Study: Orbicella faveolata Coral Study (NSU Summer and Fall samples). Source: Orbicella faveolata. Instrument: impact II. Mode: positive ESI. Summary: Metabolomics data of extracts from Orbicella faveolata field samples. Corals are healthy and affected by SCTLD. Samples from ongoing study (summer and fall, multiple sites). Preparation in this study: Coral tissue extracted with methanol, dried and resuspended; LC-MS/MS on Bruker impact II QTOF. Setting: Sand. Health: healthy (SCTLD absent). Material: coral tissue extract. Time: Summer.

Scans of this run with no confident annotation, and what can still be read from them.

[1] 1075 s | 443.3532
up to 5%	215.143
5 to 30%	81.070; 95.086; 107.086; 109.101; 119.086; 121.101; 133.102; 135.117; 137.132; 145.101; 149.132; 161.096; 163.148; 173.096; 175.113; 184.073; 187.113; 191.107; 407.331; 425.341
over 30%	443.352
Ion C29H47O3+, likely [M+H]+ of C29H46O3; structure open. Class: Steroids and steroid derivatives. Estimated probability 0.80.
Annotated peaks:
81.070 C6H9+
95.086 C7H11+
107.086 C8H11+
109.101 C8H13+
119.086 C9H11+
121.101 C9H13+
133.102 C10H13+
135.117 C10H15+
137.132 C10H17+
145.101 C11H13+
149.132 C11H17+
161.096 C11H13O+
163.148 C12H19+
173.096 C12H13O+
175.113 C12H15O+
187.113 C13H15O+
191.107 C12H15O2+
215.143 C15H19O+
407.331 C29H43O+ loss of 2 H2O
425.341 C29H45O2+ loss of H2O
443.352 C29H47O3+ (precursor)
Possible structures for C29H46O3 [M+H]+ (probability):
CC(CCC(C)C1CCC2C3=CC(=O)C4(O)CC(O)CCC4(C)C3CCC21C)C1CC1C, p=0.07
CC(CCC(C)C1CCC2C1(C)CCC1C23C=CC2(CC(O)CCC12C)OO3)C1CC1C, p=0.05
none of these, p=0.88

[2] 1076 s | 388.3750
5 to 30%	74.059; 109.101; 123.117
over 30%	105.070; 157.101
Small ions: 123.117 C9H15+, 105.070 C8H9+, 74.059 C3H8NO+.

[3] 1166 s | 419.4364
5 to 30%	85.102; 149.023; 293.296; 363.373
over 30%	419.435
Ion formula probably C28H55N2+. Estimated probability 0.90.
Annotated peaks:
85.102 C6H13+
293.296 C19H37N2+
363.373 C24H47N2+ loss of C4H8
419.435 C28H55N2+ (precursor)
Possible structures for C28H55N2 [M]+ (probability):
1-butyl-2-dodecyl-3-nonylimidazol-3-ium, CCCCCCCCCCCCc1n(CCCC)cc[n+]1CCCCCCCCC, p=0.22
2-hexadecan-8-yl-3-nonan-2-yl-1H-imidazol-3-ium, CCCCCCCCC(CCCCCCC)c1[nH]cc[n+]1C(C)CCCCCCC, p=0.05
3-butan-2-yl-2-henicosan-3-yl-1H-imidazol-3-ium, CCCCCCCCCCCCCCCCCCC(CC)c1[nH]cc[n+]1C(C)CC, p=0.04
none of these, p=0.69

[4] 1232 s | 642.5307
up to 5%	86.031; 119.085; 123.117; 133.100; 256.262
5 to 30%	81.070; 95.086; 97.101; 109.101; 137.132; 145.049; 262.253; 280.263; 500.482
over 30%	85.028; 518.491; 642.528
Ion formula probably C37H72NO7+. Estimated probability 0.59.
Annotated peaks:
81.070 C6H9+
85.028 C4H5O2+
95.086 C7H11+
97.101 C7H13+
109.101 C8H13+
119.085 C9H11+
123.117 C9H15+
133.100 C10H13+
137.132 C10H17+
145.049 C6H9O4+
256.262 C16H34NO+
262.253 C18H32N+
280.263 C18H34NO+
500.482 C34H62NO+
518.491 C34H64NO2+
642.528 C37H72NO7+ (precursor)
